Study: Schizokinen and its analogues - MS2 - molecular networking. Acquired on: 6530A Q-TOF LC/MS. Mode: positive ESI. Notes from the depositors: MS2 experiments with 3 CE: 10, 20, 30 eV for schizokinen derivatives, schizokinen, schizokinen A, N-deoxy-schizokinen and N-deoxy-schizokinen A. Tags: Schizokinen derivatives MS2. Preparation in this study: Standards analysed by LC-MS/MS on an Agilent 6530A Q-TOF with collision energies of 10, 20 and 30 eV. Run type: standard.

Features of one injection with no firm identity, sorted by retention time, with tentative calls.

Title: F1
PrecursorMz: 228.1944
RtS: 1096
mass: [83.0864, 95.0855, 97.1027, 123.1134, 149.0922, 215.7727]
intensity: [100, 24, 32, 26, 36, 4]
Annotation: Tentative composition C13H26NO2+.

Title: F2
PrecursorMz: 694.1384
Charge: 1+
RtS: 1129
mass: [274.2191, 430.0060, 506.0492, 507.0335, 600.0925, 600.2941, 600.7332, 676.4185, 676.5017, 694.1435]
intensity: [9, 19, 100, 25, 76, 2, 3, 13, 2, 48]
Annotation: Tentative composition C36H31N3O6P3+. This scan alone may not settle the call.

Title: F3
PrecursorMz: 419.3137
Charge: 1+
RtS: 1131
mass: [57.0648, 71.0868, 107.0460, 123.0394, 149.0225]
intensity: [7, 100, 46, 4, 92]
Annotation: Ion C26H43O4+, likely [M+H]+ of C26H42O4; structure open.

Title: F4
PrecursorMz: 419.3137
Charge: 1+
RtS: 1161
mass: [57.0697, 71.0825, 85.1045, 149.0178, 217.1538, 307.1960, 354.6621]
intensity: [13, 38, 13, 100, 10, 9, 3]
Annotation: Composition C26H43O4+; not identified further. This scan alone may not settle the call. Much of the strong signal is not assigned to this ion.

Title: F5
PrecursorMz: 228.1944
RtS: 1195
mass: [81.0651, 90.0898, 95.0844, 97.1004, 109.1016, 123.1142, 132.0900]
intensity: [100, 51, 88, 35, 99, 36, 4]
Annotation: By mass alone: 97.1004 C7H13+, 95.0844 C7H11+.

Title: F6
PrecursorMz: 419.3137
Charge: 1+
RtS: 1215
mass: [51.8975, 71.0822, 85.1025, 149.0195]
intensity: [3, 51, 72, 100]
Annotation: Composition C26H43O4+; not identified further. This scan alone may not settle the call. Much of the strong signal is not assigned to this ion.

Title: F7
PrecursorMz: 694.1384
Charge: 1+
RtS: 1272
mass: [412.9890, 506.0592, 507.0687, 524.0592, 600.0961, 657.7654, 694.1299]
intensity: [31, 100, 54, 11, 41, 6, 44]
ann: [null, null, null, null, "C30H25N3O5P3+ (C6H6O lost)", null, null]
Annotation: Tentative composition C36H31N3O6P3+. This scan alone may not settle the call. Estimated probability 0.63.
Structure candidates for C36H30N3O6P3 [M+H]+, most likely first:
- c1ccc(OP2(Oc3ccccc3)=NP(Oc3ccccc3)(Oc3ccccc3)=NP(Oc3ccccc3)(Oc3ccccc3)=N2)cc1, p=0.34
- other, p=0.66

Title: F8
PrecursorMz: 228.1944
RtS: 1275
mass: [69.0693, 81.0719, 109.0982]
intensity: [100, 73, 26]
ann: ["C5H9+", null, null]
Annotation: Tentative composition C13H26NO2+. Estimated probability 0.54.

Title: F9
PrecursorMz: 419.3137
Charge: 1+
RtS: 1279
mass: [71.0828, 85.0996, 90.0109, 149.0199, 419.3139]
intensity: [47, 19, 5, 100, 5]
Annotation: Composition C26H43O4+; not identified further. This scan alone may not settle the call. Much of the strong signal is not assigned to this ion.

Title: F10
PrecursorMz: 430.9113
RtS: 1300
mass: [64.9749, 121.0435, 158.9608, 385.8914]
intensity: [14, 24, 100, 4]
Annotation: Reads as inorganic or metal-containing ion. Estimated probability 0.65.

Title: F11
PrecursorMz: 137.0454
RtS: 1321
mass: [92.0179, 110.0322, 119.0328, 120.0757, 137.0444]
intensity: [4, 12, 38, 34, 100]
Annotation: Tentative composition C5H5N4O+.

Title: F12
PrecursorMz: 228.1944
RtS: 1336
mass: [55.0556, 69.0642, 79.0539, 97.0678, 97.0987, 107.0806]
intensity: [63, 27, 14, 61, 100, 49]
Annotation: Tentative composition C13H26NO2+. Much of the strong signal is not assigned to this ion.

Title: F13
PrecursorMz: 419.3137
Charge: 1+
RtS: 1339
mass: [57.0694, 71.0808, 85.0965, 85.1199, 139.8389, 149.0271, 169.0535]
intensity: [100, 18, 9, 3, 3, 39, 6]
ann: ["C4H9+", null, null, null, null, null, null]
Annotation: [M+H]+ of C26H42O4; probably Diisononyl phthalate, CC(C)CCCCCCOC(=O)c1ccccc1C(=O)OCCCCCCC(C)C or a near isomer. Likely class: Benzene and substituted derivatives. This scan alone may not settle the call. Estimated probability 0.72.
Structure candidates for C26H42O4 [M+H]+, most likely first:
- Diisononyl phthalate, CC(C)CCCCCCOC(=O)c1ccccc1C(=O)OCCCCCCC(C)C, p=0.26
- Dinonyl phthalate, CCCCCCCCCOC(=O)c1ccccc1C(=O)OCCCCCCCCC, p=0.03
- other, p=0.71

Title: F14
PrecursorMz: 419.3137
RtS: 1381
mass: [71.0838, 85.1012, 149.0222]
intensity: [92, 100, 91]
ann: [null, "C6H13+", "C8H5O3+"]
Annotation: [M+H]+ of C26H42O4; probably Diisononyl phthalate, CC(C)CCCCCCOC(=O)c1ccccc1C(=O)OCCCCCCC(C)C or a near isomer. Likely class: Benzene and substituted derivatives. Estimated probability 0.83.
Structure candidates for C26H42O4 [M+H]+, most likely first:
- Diisononyl phthalate, CC(C)CCCCCCOC(=O)c1ccccc1C(=O)OCCCCCCC(C)C, p=0.21
- Bis(3,5,5-trimethylhexyl) phthalate, CC(CCOC(=O)c1ccccc1C(=O)OCCC(C)CC(C)(C)C)CC(C)(C)C, p=0.09
- bis(2,4-dimethylheptyl) benzene-1,2-dicarboxylate, CCCC(C)CC(C)COC(=O)c1ccccc1C(=O)OCC(C)CC(C)CCC, p=0.05
- Dinonyl phthalate, CCCCCCCCCOC(=O)c1ccccc1C(=O)OCCCCCCCCC, p=0.04
- other, p=0.61

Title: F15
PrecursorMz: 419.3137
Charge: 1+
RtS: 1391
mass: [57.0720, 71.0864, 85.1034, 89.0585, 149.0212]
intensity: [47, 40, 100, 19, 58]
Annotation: Composition C26H43O4+; not identified further. Much of the strong signal is not assigned to this ion.
